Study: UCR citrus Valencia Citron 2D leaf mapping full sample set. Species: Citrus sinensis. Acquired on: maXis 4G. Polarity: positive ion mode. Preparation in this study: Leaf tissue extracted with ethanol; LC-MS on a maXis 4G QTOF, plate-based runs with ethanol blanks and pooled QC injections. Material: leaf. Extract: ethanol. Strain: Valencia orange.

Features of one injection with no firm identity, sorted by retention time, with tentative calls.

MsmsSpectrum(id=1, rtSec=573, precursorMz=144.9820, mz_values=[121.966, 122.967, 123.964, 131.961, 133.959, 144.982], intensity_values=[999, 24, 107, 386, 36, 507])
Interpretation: Likely inorganic or metal-containing ion. Confidence 0.80.

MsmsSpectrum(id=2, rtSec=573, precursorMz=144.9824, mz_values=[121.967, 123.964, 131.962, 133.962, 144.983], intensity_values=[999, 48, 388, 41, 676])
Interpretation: Likely inorganic or metal-containing ion. Confidence 0.80.

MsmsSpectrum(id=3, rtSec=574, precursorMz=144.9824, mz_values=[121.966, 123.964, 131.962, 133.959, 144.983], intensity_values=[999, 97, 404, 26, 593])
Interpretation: Likely inorganic or metal-containing ion. Confidence 0.80.

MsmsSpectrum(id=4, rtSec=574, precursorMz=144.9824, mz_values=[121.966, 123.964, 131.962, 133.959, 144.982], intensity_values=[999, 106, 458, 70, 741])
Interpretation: Likely inorganic or metal-containing ion. Confidence 0.80.

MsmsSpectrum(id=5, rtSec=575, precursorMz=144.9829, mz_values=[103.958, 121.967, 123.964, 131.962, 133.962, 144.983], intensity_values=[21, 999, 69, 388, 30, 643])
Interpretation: Best ion formula, uncertain: C5H2N2NaS+. A better scan would help confirm this. Much of the strong signal is not assigned to this ion.

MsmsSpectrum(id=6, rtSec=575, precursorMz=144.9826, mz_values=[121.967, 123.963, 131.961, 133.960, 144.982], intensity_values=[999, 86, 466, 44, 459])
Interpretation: Likely inorganic or metal-containing ion. Confidence 0.80.

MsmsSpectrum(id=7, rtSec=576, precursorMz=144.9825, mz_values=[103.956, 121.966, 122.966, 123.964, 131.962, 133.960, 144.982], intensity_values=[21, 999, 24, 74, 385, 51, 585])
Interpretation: Likely inorganic or metal-containing ion. Confidence 0.80.

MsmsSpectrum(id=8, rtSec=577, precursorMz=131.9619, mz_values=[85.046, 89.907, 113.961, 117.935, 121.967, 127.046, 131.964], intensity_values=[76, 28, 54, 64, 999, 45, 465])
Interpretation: Likely inorganic or metal-containing ion. Confidence 0.80.

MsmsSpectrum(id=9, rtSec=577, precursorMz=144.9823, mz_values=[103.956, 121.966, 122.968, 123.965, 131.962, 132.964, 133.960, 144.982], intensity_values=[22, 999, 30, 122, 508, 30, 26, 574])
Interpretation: Likely inorganic or metal-containing ion. Confidence 0.80.

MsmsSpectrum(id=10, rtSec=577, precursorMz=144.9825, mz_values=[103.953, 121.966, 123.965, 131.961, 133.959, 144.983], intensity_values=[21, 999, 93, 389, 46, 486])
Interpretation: Likely inorganic or metal-containing ion. Confidence 0.80.

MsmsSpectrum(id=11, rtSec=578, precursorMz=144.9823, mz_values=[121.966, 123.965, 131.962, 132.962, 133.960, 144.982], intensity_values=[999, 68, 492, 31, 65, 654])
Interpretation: Likely inorganic or metal-containing ion. Confidence 0.80.

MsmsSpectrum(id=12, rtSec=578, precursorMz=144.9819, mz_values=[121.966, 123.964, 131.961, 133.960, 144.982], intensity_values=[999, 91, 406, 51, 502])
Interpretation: Likely inorganic or metal-containing ion. Confidence 0.80.

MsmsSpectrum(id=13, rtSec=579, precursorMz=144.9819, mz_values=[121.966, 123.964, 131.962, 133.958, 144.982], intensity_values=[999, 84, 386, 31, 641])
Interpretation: Likely inorganic or metal-containing ion. Confidence 0.80.

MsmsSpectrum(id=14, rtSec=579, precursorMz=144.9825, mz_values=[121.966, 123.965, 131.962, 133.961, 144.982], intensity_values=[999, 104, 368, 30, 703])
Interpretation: Likely inorganic or metal-containing ion. Confidence 0.80.

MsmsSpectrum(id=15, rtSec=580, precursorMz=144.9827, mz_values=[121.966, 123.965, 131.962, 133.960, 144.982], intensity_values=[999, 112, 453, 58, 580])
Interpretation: Best ion formula, uncertain: C2H7ClO3P+. A better scan would help confirm this. Much of the strong signal is not assigned to this ion.

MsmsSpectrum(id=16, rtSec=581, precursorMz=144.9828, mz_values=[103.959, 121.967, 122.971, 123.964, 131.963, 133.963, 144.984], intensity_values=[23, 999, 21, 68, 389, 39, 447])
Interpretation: Best ion formula, uncertain: C2H7ClO3P+. A better scan would help confirm this. Much of the strong signal is not assigned to this ion.

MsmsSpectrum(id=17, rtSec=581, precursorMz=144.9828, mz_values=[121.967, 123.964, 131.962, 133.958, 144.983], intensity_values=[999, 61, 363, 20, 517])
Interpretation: Best ion formula, uncertain: C5H2N2NaS+. A better scan would help confirm this. Much of the strong signal is not assigned to this ion.

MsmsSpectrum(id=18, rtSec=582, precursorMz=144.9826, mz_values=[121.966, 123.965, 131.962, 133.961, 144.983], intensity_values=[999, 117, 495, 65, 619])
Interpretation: Likely inorganic or metal-containing ion. Confidence 0.80.

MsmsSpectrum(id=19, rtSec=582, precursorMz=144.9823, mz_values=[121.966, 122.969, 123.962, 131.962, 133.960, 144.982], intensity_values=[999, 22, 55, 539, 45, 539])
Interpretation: Likely inorganic or metal-containing ion. Confidence 0.80.

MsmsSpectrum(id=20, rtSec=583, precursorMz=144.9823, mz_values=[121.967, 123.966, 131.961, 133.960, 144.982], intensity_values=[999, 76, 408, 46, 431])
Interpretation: Likely inorganic or metal-containing ion. Confidence 0.80.

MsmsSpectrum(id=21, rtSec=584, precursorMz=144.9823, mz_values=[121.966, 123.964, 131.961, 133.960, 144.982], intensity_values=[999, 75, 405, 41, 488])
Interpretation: Likely inorganic or metal-containing ion. Confidence 0.80.

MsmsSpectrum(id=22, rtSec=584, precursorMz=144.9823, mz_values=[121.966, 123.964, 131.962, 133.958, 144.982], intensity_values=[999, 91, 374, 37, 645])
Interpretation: Likely inorganic or metal-containing ion. Confidence 0.80.
